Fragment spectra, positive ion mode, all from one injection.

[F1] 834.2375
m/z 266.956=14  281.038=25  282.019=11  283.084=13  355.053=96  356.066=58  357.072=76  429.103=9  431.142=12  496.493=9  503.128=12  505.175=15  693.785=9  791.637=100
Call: Reads as siloxane background ion. A better scan would help confirm this. tR 3906 s.

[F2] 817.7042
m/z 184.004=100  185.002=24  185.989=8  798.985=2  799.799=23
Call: Best ion formula, uncertain: C47H96N2O6P+. The selected precursor is its M+2 isotope peak. tR 3838 s.

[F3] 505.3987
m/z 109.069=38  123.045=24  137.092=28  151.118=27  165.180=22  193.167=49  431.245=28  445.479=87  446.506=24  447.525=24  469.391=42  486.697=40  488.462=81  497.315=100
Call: Best ion formula, uncertain: C30H53N2O4+. A better scan would help confirm this. tR 3874 s.

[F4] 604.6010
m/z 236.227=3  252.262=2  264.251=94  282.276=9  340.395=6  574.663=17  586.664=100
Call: Ion formula C40H78NO2+; adduct and structure open. A better scan would help confirm this. Much of the strong signal is not assigned to this ion. tR 3828 s.

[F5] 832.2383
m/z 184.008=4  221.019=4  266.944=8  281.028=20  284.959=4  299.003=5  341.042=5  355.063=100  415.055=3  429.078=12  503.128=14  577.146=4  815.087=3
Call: Reads as siloxane background ion. A better scan would help confirm this. tR 3905 s.

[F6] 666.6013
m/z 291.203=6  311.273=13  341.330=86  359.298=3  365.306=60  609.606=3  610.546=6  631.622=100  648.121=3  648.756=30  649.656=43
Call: Best ion formula, uncertain: C41H80NO5+. Much of the strong signal is not assigned to this ion. tR 3832 s.

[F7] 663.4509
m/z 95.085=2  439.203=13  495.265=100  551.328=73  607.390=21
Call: [M+H]+ of C42H63O4P; probably Tris(2,4-di-tert-butylphenyl)phosphate, CC(C)(C)c1ccc(OP(=O)(Oc2ccc(C(C)(C)C)cc2C(C)(C)C)Oc2ccc(C(C)(C)C)cc2C(C)(C)C)c(C(C)(C)C)c1 or a near isomer. tR 3866 s.
Chance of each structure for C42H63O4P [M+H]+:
40% Tris(2,4-di-tert-butylphenyl)phosphate, CC(C)(C)c1ccc(OP(=O)(Oc2ccc(C(C)(C)C)cc2C(C)(C)C)Oc2ccc(C(C)(C)C)cc2C(C)(C)C)c(C(C)(C)C)c1
4% tris(3,5-ditert-butylphenyl) phosphate, CC(C)(C)c1cc(OP(=O)(Oc2cc(C(C)(C)C)cc(C(C)(C)C)c2)Oc2cc(C(C)(C)C)cc(C(C)(C)C)c2)cc(C(C)(C)C)c1
56% not listed
Assigned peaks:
607.390 C38H56O4P+ (loss of C4H8)
551.328 C34H48O4P+
495.265 C30H40O4P+
439.203 C26H32O4P+

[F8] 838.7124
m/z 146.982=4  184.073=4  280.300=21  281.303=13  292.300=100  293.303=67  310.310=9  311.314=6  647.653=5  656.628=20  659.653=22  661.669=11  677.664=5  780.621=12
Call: A weak lead: HexCer 44:2;O2, C50H95NO8, [M+H]+. tR 3862 s.

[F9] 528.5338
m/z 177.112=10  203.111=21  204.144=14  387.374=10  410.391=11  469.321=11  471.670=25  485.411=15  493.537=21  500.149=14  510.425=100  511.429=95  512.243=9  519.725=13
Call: Best ion formula, uncertain: C33H70NO3+. A better scan would help confirm this. Much of the strong signal is not assigned to this ion. tR 3890 s.

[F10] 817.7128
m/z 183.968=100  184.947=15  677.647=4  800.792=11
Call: Best ion formula, uncertain: C47H98N2O6P+. A better scan would help confirm this. tR 3904 s.

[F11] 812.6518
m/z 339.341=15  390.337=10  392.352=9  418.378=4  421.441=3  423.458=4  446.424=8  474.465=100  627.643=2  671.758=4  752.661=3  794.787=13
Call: Ion formula C47H91NO7P+; adduct and structure open. A better scan would help confirm this. tR 3903 s.

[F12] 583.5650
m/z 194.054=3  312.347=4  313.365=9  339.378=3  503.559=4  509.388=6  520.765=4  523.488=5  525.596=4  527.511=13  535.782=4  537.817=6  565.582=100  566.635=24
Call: Best ion formula, uncertain: C37H75O4+. A better scan would help confirm this. tR 3917 s.

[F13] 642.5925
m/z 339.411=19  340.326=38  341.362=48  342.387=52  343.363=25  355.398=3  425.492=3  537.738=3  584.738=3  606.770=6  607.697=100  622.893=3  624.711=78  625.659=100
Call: Best ion formula, uncertain: C39H78NO5+. The selected precursor is its M+2 isotope peak. tR 3811 s.

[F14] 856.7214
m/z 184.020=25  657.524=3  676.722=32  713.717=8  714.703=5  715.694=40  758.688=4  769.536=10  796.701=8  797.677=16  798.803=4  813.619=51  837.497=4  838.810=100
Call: Best ion formula, uncertain: C50H98NO9+. A better scan would help confirm this. Much of the strong signal is not assigned to this ion. tR 3862 s.

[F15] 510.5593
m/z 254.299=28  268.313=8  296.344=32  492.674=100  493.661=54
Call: Ion formula C34H72NO+; adduct and structure open. A better scan would help confirm this. tR 3901 s.

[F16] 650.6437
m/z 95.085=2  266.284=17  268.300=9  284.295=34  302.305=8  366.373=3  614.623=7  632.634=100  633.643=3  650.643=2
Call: A weak lead: Cer 42:1;O2, C42H83NO3, [M+H]+. tR 3854 s.
Assigned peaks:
650.643 C42H84NO3+ (precursor)
632.634 C42H82NO2+ (loss of H2O)
614.623 C42H80NO+ (loss of 2 H2O)
302.305 C18H40NO2+
284.295 C18H38NO+
268.300 C18H38N+
266.284 C18H36N+

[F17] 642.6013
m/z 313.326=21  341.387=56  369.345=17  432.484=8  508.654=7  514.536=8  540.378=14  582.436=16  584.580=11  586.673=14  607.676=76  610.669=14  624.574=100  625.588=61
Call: Best ion formula, uncertain: C39H80NO5+. tR 3909 s.

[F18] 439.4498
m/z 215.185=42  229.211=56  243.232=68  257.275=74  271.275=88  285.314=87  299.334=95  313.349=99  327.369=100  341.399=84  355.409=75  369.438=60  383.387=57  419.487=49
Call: Ion formula C29H59O2+; adduct and structure open. A better scan would help confirm this. Much of the strong signal is not assigned to this ion. tR 3885 s.

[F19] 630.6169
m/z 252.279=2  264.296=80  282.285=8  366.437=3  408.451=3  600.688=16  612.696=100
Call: Ion formula C42H80NO2+; adduct and structure open. A better scan would help confirm this. Much of the strong signal is not assigned to this ion. tR 3816 s.

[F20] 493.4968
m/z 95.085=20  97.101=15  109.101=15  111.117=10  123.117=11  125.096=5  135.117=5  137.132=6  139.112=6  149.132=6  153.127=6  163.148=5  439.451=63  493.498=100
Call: Best ion formula, uncertain: C33H65O2+. A better scan would help confirm this. tR 3884 s.
Assigned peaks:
493.498 C33H65O2+ (precursor)
439.451 C29H59O2+ (loss of C4H6)
163.148 C12H19+
153.127 C10H17O+
149.132 C11H17+
139.112 C9H15O+
137.132 C10H17+
135.117 C10H15+
125.096 C8H13O+
123.117 C9H15+
111.117 C8H15+
109.101 C8H13+
97.101 C7H13+
95.085 C7H11+

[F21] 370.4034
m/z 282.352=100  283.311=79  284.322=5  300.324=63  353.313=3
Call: Ion formula C24H52NO+; adduct and structure open. A better scan would help confirm this. Much of the strong signal is not assigned to this ion. tR 3831 s.

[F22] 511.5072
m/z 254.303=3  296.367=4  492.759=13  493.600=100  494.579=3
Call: Reads as inorganic or metal-containing ion. tR 3887 s.

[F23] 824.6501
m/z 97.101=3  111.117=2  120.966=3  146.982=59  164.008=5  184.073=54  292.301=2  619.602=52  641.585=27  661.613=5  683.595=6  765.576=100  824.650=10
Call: Best ion formula, uncertain: C46H92NNaO7P+. tR 3887 s.
Assigned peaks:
824.650 C46H92NNaO7P+ (precursor)
765.576 C43H83NaO7P+ (loss of C3H9N)
164.008 C2H8NNaO4P+
146.982 C2H5NaO4P+

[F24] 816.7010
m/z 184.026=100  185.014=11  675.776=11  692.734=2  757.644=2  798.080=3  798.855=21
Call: Best ion formula, uncertain: C47H96N2O6P+. The selected precursor is its M+1 isotope peak. tR 3884 s.

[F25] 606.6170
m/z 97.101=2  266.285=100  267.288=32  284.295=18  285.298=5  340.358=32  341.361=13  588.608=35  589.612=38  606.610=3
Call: C40H80NO2+; most likely C40H79NO2 as [M+H]+. No structure assigned. tR 3839 s.
Chance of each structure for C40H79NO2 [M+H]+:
30% N-[(E,2S,3R)-3-hydroxyoctadec-4-en-2-yl]docosanamide, CCCCCCCCCCCCCC=CC(O)C(C)NC(=O)CCCCCCCCCCCCCCCCCCCCC
70% not listed
Assigned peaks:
588.608 C40H78NO+ (loss of H2O)
340.358 C22H46NO+
284.295 C18H38NO+
266.285 C18H36N+

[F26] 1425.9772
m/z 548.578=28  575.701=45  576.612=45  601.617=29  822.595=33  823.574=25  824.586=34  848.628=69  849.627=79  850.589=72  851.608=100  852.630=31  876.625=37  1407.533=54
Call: Best ion formula, uncertain: C79H143O17P2+. Another ion of the same compound would help confirm this. Much of the strong signal is not assigned to this ion. tR 3895 s.

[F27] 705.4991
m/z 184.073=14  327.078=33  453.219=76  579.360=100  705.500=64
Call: Best ion formula, uncertain: C45H70O4P+. A better scan would help confirm this. tR 3892 s.
Chance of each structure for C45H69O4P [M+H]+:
5% tris(4-nonylphenyl) phosphate, CCCCCCCCCc1ccc(OP(=O)(Oc2ccc(CCCCCCCCC)cc2)Oc2ccc(CCCCCCCCC)cc2)cc1
5% tris(2-nonylphenyl) phosphate, CCCCCCCCCc1ccccc1OP(=O)(Oc1ccccc1CCCCCCCCC)Oc1ccccc1CCCCCCCCC
90% not listed
Assigned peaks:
705.500 C45H70O4P+ (precursor)
579.360 C36H52O4P+
453.219 C27H34O4P+
327.078 C18H16O4P+

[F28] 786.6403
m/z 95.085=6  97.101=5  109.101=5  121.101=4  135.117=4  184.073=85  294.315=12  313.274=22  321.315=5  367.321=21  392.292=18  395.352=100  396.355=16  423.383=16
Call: A weak lead: PE O-40:2, C45H88NO7P, [M+H]+. tR 3895 s.
Assigned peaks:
423.383 C27H51O3+
395.352 C25H47O3+
392.292 C20H43NO4P+
367.321 C23H43O3+
321.315 C22H41O+
313.274 C19H37O3+
294.315 C20H40N+
184.073 C5H15NO4P+
135.117 C10H15+
109.101 C8H13+
97.101 C7H13+
95.085 C7H11+

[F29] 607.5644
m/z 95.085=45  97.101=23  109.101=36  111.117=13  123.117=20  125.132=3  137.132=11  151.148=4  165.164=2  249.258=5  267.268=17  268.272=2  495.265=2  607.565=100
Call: Ion formula C39H75O4+; adduct and structure open. tR 3905 s.
Assigned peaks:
607.565 C39H75O4+ (precursor)
267.268 C18H35O+
249.258 C18H33+
165.164 C12H21+
151.148 C11H19+
137.132 C10H17+
125.132 C9H17+
123.117 C9H15+
111.117 C8H15+
109.101 C8H13+
97.101 C7H13+
95.085 C7H11+

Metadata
Sample origin: Homo sapiens
Instrument: LTQ Orbitrap Velos
Time: 12 hours
Material: Calu-3 2B4 cells
Treatment: MERS-CoV expressing RFP infection
Method: lipidomics, positive mode
Data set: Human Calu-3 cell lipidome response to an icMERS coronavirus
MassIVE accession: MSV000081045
